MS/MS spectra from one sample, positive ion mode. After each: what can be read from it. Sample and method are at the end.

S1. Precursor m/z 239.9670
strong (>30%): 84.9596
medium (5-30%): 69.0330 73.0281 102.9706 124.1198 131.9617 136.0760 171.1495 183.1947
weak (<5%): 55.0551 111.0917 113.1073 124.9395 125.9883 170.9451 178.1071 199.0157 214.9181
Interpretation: No formula scored well. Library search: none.

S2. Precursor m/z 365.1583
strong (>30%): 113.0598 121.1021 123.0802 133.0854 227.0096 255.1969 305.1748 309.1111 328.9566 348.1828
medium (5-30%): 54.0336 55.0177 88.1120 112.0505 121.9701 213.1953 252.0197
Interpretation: Fragments with one fitting formula: 113.0598 C6H9O2+, 112.0505 C4H6N3O+, 88.1120 C5H14N+, 55.0177 C3H3O+, 54.0336 C3H4N+. No formula scored well. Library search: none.

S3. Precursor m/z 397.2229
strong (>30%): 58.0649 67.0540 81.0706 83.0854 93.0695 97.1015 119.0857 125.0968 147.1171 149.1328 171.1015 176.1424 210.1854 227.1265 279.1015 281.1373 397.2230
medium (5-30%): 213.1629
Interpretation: Fragments with one fitting formula: 171.1015 C9H15O3+, 149.1328 C11H17+, 147.1171 C11H15+, 125.0968 C8H13O+, 119.0857 C9H11+, 97.1015 C7H13+, 93.0695 C7H9+, 83.0854 C6H11+, 81.0706 C6H9+, 67.0540 C5H7+, 58.0649 C3H8N+. No formula scored well. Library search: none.

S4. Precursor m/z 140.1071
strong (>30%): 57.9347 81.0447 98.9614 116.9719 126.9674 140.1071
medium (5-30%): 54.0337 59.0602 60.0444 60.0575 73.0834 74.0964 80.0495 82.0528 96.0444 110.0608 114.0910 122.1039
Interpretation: Best ion formula, uncertain: C8H14NO+. Much of the strong signal is not assigned to this ion.

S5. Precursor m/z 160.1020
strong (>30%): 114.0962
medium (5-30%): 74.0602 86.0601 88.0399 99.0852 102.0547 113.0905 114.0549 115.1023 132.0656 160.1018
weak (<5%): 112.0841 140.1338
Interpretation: Neutral losses: CH2O2 to 114.0962. No formula scored well. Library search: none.

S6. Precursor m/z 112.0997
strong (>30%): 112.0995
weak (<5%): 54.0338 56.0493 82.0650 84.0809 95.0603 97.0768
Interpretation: Fragments with one fitting formula: 84.0809 C5H10N+, 82.0650 C5H8N+, 56.0493 C3H6N+, 54.0338 C3H4N+. No formula scored well. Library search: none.

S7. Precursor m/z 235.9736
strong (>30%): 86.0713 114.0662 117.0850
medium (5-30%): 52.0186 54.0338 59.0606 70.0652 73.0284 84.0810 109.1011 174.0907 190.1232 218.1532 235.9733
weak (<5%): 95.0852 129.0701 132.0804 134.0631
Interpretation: No formula scored well. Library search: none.

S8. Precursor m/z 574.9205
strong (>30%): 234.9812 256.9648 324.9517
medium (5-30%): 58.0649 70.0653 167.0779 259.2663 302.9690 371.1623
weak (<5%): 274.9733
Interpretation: Reads as inorganic or metal-containing ion.

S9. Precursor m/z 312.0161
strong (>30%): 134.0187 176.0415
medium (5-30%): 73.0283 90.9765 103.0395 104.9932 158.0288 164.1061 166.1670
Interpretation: Fragments with one fitting formula: 103.0395 C4H7O3+, 73.0283 C3H5O2+. No formula scored well. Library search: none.

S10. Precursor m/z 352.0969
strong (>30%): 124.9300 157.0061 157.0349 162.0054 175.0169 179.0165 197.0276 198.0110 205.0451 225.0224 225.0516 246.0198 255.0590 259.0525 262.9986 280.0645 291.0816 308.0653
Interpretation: No formula scored well. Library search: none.

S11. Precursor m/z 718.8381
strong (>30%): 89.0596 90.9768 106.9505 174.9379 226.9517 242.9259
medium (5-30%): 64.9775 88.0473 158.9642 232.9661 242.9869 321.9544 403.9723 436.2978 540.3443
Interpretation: Reads as salt cluster ion (C10O10F15Na5K+).

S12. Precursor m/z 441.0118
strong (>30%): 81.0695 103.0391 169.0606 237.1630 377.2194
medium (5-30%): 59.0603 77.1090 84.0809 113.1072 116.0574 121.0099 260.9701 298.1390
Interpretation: Fragments with one fitting formula: 169.0606 C7H9N2O3+, 113.1072 C6H13N2+, 103.0391 C4H7O3+, 84.0809 C5H10N+, 81.0695 C6H9+, 59.0603 C2H7N2+. No formula scored well. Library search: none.

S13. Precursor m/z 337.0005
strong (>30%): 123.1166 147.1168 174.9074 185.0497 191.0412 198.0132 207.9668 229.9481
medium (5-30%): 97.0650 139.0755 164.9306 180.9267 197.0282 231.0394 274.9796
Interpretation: Fragments with one fitting formula: 123.1166 C9H15+, 97.0650 C6H9O+. No formula scored well. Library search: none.

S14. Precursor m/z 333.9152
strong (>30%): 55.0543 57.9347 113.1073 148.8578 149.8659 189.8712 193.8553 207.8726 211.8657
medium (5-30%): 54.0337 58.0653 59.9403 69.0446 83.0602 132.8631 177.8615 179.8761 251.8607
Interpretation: Fragments with one fitting formula: 113.1073 C6H13N2+, 83.0602 C4H7N2+, 69.0446 C3H5N2+, 58.0653 C3H8N+, 55.0543 C4H7+, 54.0337 C3H4N+. No formula scored well. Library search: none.

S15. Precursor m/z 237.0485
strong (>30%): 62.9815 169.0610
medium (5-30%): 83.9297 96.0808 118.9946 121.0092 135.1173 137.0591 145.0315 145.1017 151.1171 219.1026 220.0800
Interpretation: Fragments with one fitting formula: 169.0610 C7H9N2O3+. No formula scored well. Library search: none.

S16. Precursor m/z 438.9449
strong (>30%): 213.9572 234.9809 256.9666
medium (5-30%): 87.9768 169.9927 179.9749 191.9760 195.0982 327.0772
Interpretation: Reads as inorganic or metal-containing ion.

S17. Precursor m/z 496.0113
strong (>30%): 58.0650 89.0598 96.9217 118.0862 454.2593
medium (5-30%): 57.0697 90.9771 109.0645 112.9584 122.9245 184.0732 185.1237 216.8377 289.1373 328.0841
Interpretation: Fragments with one fitting formula: 118.0862 C5H12NO2+, 89.0598 C4H9O2+, 58.0650 C3H8N+, 57.0697 C4H9+. No formula scored well. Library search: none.

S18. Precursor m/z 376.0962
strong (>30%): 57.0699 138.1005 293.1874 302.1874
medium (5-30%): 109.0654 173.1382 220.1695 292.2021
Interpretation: Fragments with one fitting formula: 109.0654 C7H9O+, 57.0699 C4H9+. No formula scored well. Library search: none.

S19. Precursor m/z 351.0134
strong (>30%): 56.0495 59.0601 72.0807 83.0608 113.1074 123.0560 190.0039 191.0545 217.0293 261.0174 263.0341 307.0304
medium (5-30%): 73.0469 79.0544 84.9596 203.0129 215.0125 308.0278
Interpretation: Fragments with one fitting formula: 113.1074 C6H13N2+, 83.0608 C4H7N2+, 79.0544 C6H7+, 72.0807 C4H10N+, 59.0601 C2H7N2+, 56.0495 C3H6N+. No formula scored well. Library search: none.

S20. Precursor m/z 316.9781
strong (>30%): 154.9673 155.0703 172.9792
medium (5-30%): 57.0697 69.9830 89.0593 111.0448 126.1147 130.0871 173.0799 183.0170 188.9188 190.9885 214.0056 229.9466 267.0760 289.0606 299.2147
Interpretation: Fragments with one fitting formula: 111.0448 C6H7O2+, 89.0593 C4H9O2+, 57.0697 C4H9+. No formula scored well. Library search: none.

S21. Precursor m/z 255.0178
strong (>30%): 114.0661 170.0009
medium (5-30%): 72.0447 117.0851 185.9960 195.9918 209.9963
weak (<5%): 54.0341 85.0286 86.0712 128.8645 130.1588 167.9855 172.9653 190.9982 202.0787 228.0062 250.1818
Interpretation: Neutral losses: CH3NO to 209.9963. No formula scored well. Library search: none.

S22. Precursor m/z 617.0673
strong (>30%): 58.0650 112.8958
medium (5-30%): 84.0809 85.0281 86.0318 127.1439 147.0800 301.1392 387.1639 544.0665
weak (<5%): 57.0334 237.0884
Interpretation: Fragments with one fitting formula: 85.0281 C4H5O2+, 84.0809 C5H10N+, 58.0650 C3H8N+. No formula scored well. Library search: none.

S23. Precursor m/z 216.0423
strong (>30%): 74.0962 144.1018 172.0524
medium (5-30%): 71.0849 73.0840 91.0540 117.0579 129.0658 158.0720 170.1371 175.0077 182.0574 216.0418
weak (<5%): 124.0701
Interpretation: Neutral losses: CO2 to 172.0524. Fragments with one fitting formula: 129.0658 C5H9N2O2+, 91.0540 C7H7+. No formula scored well. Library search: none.

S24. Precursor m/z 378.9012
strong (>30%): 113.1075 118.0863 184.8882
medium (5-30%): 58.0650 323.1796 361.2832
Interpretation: Fragments with one fitting formula: 118.0863 C5H12NO2+, 113.1075 C6H13N2+, 58.0650 C3H8N+. No formula scored well. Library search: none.

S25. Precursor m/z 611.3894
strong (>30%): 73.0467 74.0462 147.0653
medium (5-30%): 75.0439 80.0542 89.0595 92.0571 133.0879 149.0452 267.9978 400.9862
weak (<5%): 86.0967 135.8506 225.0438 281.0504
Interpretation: Fragments with one fitting formula: 147.0653 C6H11O4+, 89.0595 C4H9O2+, 75.0439 C3H7O2+. No formula scored well. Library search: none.
